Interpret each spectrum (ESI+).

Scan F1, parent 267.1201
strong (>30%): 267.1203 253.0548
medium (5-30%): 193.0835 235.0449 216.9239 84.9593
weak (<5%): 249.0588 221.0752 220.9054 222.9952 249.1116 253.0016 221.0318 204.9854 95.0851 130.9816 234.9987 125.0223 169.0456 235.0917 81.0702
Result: Ion formula probably C12H20NaO5+. tR 7.8 min.

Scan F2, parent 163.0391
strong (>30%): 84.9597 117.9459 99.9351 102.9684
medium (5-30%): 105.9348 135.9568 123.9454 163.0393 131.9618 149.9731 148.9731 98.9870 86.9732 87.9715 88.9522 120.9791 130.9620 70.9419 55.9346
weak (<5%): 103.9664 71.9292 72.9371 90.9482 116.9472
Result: Reads as inorganic or metal-containing ion. tR 7.8 min.

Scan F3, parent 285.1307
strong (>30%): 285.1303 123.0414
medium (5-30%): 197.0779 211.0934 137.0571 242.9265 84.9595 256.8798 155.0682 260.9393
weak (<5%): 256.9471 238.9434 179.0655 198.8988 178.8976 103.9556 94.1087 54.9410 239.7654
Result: C12H22NaO6+; most likely C12H22O6 as [M+Na]+. No structure assigned. tR 7.8 min.
Annotated peaks: m/z 123.0414 C5H8NaO2+ | m/z 137.0571 C6H10NaO2+ | m/z 155.0682 C6H12NaO3+ | m/z 197.0779 C8H14NaO4+ | m/z 211.0934 C9H16NaO4+ | m/z 285.1303 C12H22NaO6+ precursor

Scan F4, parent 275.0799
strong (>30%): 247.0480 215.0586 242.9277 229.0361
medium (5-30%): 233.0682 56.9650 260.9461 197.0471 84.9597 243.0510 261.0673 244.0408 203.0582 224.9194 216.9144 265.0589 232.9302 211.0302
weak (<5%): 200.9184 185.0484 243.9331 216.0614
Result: Reads as metal adduct ion. tR 7.8 min.

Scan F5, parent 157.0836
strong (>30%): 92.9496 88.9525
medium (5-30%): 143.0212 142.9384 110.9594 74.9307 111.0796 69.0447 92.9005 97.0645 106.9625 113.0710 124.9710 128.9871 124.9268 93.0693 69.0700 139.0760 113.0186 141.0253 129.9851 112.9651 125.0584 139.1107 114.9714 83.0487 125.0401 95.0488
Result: Ion formula probably C6H14NaO3+. The call may need more than this one scan. tR 7.8 min.

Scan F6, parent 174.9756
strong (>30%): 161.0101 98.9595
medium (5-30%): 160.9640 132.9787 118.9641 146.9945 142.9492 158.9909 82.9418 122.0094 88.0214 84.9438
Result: Reads as inorganic or metal-containing ion. tR 7.8 min.

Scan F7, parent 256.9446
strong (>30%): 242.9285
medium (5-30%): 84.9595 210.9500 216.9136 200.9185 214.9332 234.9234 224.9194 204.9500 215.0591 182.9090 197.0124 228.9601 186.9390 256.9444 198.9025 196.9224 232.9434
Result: Reads as inorganic or metal-containing ion. tR 7.8 min.

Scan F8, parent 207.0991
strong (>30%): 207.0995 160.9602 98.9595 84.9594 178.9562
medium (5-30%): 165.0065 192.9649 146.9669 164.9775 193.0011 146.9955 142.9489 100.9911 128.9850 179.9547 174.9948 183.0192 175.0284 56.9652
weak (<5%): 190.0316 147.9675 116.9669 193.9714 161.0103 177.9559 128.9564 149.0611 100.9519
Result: Ion formula probably C10H16NaO3+. Possibly formed in the source. Much of the strong signal is not assigned to this ion. tR 7.8 min.

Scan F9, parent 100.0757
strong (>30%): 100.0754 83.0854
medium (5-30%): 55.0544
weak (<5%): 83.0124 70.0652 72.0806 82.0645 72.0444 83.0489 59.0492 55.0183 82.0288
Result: Composition C5H10NO+; not identified further. tR 7.8 min.

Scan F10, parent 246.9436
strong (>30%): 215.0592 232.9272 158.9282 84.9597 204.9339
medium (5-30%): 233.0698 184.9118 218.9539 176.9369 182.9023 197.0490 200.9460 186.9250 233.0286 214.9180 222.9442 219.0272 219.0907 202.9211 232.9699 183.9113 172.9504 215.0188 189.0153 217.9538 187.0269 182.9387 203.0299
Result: Reads as inorganic or metal-containing ion. tR 7.8 min.

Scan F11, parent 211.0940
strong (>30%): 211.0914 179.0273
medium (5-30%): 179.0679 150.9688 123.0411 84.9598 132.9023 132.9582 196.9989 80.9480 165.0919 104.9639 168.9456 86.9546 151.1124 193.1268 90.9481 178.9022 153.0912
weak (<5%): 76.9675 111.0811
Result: Neutral losses: CH4O to 179.0679. Formula: undetermined. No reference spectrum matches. tR 7.8 min.

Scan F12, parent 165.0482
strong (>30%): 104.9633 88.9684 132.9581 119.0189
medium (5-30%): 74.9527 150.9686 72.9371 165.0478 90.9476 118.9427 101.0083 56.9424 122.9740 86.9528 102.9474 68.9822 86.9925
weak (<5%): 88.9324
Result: Reads as inorganic or metal-containing ion. tR 7.8 min.

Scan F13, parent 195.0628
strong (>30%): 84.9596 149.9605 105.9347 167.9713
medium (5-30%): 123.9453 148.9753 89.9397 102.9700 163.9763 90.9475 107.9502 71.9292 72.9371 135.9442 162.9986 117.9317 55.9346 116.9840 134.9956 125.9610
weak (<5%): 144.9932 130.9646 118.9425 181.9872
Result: Reads as inorganic or metal-containing ion. tR 7.8 min.

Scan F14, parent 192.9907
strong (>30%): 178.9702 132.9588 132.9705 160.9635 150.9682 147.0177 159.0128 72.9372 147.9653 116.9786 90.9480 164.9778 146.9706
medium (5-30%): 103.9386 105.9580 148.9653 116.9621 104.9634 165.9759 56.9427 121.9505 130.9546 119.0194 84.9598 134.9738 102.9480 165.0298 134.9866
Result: Reads as inorganic or metal-containing ion. tR 7.8 min.

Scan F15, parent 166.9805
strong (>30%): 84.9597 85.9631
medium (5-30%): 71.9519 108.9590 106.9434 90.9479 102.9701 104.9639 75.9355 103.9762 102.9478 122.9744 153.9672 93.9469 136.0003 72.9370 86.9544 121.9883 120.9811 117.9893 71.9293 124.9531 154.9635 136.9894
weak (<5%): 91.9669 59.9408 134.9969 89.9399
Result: Reads as inorganic or metal-containing ion. tR 7.8 min.

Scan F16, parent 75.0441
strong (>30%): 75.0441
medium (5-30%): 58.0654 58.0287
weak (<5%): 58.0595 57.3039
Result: Ion formula probably C3H7O2+. This scan alone may not settle the call. tR 7.8 min.

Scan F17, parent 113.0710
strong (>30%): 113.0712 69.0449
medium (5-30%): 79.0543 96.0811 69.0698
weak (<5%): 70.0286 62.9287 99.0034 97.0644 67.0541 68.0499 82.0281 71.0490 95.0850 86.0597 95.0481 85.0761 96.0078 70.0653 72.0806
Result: C5H9N2O+; most likely C5H8N2O as [M+H]+. No structure assigned. tR 7.8 min.

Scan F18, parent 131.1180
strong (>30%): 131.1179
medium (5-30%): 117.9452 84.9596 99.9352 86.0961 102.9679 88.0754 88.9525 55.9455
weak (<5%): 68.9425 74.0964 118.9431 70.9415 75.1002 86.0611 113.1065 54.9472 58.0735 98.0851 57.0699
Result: Ion formula probably C6H15N2O+. tR 7.8 min.

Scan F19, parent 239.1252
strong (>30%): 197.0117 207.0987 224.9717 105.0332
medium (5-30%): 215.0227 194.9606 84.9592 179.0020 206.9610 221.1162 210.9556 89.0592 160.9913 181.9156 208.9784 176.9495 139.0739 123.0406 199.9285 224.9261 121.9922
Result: Neutral losses: CH4O to 207.0987. Formula: undetermined. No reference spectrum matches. tR 7.8 min.

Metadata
Study organism: Mus musculus
Instrument: Q Exactive HF
Project: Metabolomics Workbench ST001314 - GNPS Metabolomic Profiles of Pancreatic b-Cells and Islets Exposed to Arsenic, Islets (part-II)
